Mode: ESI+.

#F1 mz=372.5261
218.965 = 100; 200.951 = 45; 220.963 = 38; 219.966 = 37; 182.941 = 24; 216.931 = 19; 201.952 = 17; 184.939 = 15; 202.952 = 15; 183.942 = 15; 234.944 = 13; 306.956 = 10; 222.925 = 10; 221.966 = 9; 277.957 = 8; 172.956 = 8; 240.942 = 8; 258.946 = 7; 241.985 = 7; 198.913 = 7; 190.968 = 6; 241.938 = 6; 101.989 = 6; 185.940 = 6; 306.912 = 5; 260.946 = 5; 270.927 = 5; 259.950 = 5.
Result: Reads as inorganic or metal-containing ion. (p = 0.80). tR 0.2 min.

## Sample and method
Source: Rivulariaceae (cyanobacteria)
Mass spectrometer: maXis
This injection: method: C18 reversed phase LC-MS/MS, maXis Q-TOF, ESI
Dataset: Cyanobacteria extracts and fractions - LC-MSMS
Keywords: Rivulariaceae, Cyanobacteria
MassIVE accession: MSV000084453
